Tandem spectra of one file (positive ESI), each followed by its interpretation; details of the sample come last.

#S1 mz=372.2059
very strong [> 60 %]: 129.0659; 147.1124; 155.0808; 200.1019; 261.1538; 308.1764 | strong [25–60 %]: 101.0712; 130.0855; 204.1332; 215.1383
Fragments with one fitting formula: 101.0712 C4H9N2O+. Formula candidates: C17H31N3O4P+, score 0.09. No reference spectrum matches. Retention time: 53 s.

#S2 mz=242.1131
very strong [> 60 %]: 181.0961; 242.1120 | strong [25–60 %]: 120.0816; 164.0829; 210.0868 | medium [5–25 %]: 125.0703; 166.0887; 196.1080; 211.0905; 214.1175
Neutral losses: CO to 214.1175, CH4O to 210.0868. Formula candidates: C10H16N3O4+, score 0.33. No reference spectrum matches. Retention time: 43 s.

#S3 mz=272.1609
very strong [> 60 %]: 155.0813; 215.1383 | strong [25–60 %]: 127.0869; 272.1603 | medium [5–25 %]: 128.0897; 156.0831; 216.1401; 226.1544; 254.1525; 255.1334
[M+H]+ of C12H21N3O4; a weak lead is Gly-Pro-Val, CC(C)C(NC(=O)C1CCCN1C(=O)CN)C(=O)O or something close to it. Confidence 0.59. Retention time: 39 s.
Chance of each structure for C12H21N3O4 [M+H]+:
Gly-Pro-Val, CC(C)C(NC(=O)C1CCCN1C(=O)CN)C(=O)O, p=0.59
not listed, p=0.41
Peak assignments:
m/z 272.1603 precursor
m/z 255.1334 C12H19N2O4+ (loss of NH3)
m/z 226.1544 C11H20N3O2+ (loss of CH2O2)
m/z 215.1383 C10H19N2O3+ (loss of C2H3NO)
m/z 155.0813 C7H11N2O2+ (loss of C5H11NO2)
m/z 127.0869 C6H11N2O+ (loss of C6H11NO3)

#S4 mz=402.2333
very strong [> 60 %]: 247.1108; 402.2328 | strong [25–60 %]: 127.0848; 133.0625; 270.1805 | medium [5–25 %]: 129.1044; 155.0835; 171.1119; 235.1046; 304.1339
Ion formula probably C17H32N5O6+. The call may need more than this one scan. Confidence 0.54. Retention time: 84 s.
Peak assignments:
m/z 402.2328 precursor
m/z 270.1805 C13H24N3O3+ (loss of C4H8N2O3)
m/z 235.1046 C7H15N4O5+ (loss of C10H17NO)
m/z 171.1119 C8H15N2O2+
m/z 155.0835 C12H11+

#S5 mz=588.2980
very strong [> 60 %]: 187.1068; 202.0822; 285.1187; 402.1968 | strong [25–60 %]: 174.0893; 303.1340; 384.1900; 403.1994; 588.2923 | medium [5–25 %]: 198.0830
Ion formula probably C24H42N7O10+. Confidence 0.78. Retention time: 64 s.
Peak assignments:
m/z 588.2923 precursor
m/z 187.1068 C8H15N2O3+

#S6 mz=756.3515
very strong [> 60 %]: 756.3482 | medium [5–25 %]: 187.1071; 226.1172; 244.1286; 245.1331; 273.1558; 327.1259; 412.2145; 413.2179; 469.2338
Formula: undetermined. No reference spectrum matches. Retention time: 91 s.

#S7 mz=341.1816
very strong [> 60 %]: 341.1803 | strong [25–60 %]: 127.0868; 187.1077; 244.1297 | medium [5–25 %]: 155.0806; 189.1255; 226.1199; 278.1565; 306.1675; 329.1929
Ion C15H25N4O5+, likely [M+H]+ of C15H24N4O5; structure open. A better scan would help confirm this. Confidence 0.70. Retention time: 34 s.
Chance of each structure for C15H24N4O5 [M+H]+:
CC(NC(=O)C1CCCN1C(=O)CNC(=O)C1CCCN1)C(=O)O, p=0.27
not listed, p=0.73
Peak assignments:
m/z 341.1803 precursor
m/z 244.1297 C10H18N3O4+ (loss of C5H7NO)
m/z 226.1199 C10H16N3O3+ (loss of C5H9NO2)
m/z 187.1077 C8H15N2O3+ (loss of C7H10N2O2)
m/z 155.0806 C7H11N2O2+ (loss of C8H14N2O3)
m/z 127.0868 C6H11N2O+

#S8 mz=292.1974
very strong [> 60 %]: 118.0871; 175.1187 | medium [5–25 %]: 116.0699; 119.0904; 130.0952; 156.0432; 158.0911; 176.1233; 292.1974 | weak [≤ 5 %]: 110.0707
Fragments with one fitting formula: 118.0871 C5H12NO2+, 116.0699 C5H10NO2+. Formula: undetermined. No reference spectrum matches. Retention time: 17 s.

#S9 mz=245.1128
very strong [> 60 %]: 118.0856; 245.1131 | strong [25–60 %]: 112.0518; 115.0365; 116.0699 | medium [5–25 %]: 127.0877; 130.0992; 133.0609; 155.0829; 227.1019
Neutral losses: H2O to 227.1019, C5H7NO3 to 116.0699. Fragments with one fitting formula: 118.0856 C5H12NO2+, 116.0699 C5H10NO2+. Formula candidates: C10H17N2O5+, score 0.44. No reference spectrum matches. Retention time: 22 s.

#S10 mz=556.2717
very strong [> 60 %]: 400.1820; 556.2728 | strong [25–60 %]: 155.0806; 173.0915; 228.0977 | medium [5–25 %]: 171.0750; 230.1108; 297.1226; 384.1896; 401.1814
Formula candidates: C22H42N3O13+, score 0.09. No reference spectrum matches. Retention time: 60 s.

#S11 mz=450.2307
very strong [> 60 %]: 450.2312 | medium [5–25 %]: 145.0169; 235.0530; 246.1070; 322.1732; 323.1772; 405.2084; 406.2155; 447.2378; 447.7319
Ion C19H33N5NaO6+, likely [M+Na]+ of C19H33N5O6; structure open. Class: Polypeptides. Another ion of the same compound would help confirm this. Confidence 0.82. Retention time: 80 s.
Peak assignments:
m/z 450.2312 precursor
m/z 405.2084 C18H30N4NaO5+ (loss of CH3NO)

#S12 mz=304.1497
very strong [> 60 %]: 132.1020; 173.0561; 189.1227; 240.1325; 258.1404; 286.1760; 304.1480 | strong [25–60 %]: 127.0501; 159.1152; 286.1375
Neutral losses: H2O to 286.1375, CH2O2 to 258.1404, CH2O2 + H2O to 240.1325. Formula: undetermined. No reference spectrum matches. Retention time: 65 s.

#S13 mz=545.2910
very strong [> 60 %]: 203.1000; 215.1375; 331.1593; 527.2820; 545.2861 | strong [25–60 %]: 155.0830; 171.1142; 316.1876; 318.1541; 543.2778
Formula candidates: C26H45N2O8S+, score 0.10. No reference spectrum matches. Retention time: 66 s.

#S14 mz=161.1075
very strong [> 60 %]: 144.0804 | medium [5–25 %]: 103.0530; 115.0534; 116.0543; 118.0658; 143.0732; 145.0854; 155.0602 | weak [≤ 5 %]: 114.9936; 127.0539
[M+H]+ of C10H12N2, probably Tryptamine, NCCc1c[nH]c2ccccc12. Class: Indoles and derivatives. A better scan would help confirm this. Confidence 0.78. Retention time: 90 s.
Chance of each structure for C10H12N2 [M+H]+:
Tryptamine, NCCc1c[nH]c2ccccc12, p=0.78
not listed, p=0.22
Peak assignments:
m/z 144.0804 C10H10N+ (loss of NH3)
m/z 118.0658 C8H8N+ (loss of C2H5N)
m/z 115.0534 C9H7+ (loss of CH6N2)
m/z 103.0530 C8H7+ (loss of C2H6N2)

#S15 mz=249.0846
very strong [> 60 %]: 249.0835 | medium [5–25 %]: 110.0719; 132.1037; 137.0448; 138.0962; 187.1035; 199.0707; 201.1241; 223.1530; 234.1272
Ion formula probably C10H14N2NaO4+. Another ion of the same compound would help confirm this. Retention time: 49 s.

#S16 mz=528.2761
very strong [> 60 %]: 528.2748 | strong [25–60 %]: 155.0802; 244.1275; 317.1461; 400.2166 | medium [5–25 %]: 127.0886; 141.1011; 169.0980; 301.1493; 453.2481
Formula: undetermined. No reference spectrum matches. Retention time: 65 s.

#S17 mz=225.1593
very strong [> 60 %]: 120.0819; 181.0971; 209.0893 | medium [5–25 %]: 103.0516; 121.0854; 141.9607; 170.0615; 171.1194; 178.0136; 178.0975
Formula: undetermined. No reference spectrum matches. Retention time: 51 s.

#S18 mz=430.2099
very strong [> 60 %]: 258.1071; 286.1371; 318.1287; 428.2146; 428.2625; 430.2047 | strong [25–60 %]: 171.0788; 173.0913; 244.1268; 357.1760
Formula: undetermined. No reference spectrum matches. Retention time: 34 s.

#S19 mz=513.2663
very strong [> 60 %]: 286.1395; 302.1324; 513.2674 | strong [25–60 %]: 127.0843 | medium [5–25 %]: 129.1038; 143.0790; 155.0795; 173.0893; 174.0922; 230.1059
Fragments with one fitting formula: 129.1038 C6H13N2O+. Formula: undetermined. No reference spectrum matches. Retention time: 62 s.

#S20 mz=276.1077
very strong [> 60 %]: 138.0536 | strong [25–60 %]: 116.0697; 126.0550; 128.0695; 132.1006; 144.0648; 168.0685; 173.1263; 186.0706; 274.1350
Ion formula probably C11H18NO7+. Much of the strong signal is not assigned to this ion. Retention time: 31 s.

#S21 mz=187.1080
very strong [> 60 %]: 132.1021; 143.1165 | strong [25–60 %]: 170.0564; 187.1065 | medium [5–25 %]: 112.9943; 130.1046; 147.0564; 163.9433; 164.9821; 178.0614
Ion formula probably C8H15N2O3+. Another ion of the same compound would help confirm this. Retention time: 46 s.

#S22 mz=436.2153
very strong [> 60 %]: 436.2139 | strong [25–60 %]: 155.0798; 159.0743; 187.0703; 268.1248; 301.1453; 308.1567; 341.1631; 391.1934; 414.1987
Ion C18H31N5NaO6+, likely [M+Na]+ of C18H31N5O6; structure open. Another ion of the same compound would help confirm this. Confidence 0.73. Retention time: 93 s.
Peak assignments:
m/z 436.2139 precursor
m/z 391.1934 C17H28N4NaO5+ (loss of CH3NO)
m/z 341.1631 C18H21N4O3+ (loss of H10NNaO3)

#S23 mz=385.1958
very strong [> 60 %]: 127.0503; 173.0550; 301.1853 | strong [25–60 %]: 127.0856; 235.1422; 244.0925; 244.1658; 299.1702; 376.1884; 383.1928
Formula: undetermined. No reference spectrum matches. Retention time: 38 s.

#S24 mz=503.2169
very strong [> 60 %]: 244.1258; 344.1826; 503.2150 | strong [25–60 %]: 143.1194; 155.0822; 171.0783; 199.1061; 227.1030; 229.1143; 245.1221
Fragments with one fitting formula: 143.1194 C7H15N2O+. Formula: undetermined. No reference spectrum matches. Retention time: 95 s.

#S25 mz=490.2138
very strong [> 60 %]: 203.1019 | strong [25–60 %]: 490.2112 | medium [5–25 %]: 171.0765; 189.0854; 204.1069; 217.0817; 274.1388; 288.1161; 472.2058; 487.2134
Formula: undetermined. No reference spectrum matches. Retention time: 31 s.

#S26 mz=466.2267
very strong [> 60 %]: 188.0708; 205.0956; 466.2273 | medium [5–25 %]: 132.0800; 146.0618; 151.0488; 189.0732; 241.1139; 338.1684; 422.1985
Ion C19H33N5NaO7+, likely [M+Na]+ of C19H33N5O7; structure open. Another ion of the same compound would help confirm this. Confidence 0.85. Retention time: 73 s.
Peak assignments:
m/z 466.2273 precursor
m/z 188.0708 C11H10NO2+
m/z 132.0800 C9H10N+

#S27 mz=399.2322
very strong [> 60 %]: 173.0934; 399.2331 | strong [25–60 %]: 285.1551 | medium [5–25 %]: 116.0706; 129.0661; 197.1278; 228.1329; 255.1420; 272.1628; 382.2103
Fragments with one fitting formula: 116.0706 C5H10NO2+. Formula candidates: C20H35N2O4S+, score 0.12. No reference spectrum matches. Retention time: 65 s.

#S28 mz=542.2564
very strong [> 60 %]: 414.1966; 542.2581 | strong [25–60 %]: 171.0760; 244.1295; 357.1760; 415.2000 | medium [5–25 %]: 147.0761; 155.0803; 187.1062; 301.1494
Formula candidates: C21H40N3O13+, score 0.16. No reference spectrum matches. Retention time: 32 s.

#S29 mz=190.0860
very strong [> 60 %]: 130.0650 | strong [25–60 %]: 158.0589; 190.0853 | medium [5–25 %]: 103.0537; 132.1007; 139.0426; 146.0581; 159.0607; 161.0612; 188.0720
Ion C11H12NO2+, likely [M+H]+ of C11H11NO2; structure open. Confidence 0.72. Retention time: 64 s.
Peak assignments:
m/z 190.0853 precursor
m/z 161.0612 C10H9O2+ (loss of CH3N)
m/z 158.0589 C10H8NO+ (loss of CH4O)
m/z 146.0581 C9H8NO+ (loss of C2H4O)
m/z 130.0650 C9H8N+ (loss of C2H4O2)
m/z 103.0537 C8H7+ (loss of C3H5NO2)

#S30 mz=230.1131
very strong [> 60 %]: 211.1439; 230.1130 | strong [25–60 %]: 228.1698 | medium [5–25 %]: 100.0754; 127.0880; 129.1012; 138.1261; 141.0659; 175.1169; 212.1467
Fragments with one fitting formula: 127.0880 C6H11N2O+. Formula: undetermined. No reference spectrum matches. Retention time: 32 s.

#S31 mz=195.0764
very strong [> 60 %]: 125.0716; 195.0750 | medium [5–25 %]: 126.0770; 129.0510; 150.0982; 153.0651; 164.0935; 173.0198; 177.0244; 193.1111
The ion is C9H11N2O3+. Another ion of the same compound would help confirm this. Retention time: 28 s.

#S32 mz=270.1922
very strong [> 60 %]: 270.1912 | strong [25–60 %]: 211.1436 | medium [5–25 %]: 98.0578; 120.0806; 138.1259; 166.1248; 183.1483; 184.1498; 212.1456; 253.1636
Neutral losses: NH3 to 253.1636. Formula: undetermined. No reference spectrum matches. Retention time: 60 s.

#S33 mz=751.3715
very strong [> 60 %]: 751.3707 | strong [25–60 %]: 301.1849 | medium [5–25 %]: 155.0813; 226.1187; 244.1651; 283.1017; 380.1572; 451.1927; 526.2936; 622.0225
Formula: undetermined. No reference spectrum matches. Retention time: 55 s.

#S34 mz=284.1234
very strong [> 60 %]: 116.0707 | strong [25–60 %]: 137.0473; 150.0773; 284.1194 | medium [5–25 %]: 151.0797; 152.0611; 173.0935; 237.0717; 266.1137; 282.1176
Fragments with one fitting formula: 116.0707 C5H10NO2+. Formula candidates: C12H18N3O5+, score 0.16. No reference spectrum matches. Retention time: 44 s.

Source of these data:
Organism: Streptococcus gordonii
Instrument: maXis
Material: biofilm extract
Title: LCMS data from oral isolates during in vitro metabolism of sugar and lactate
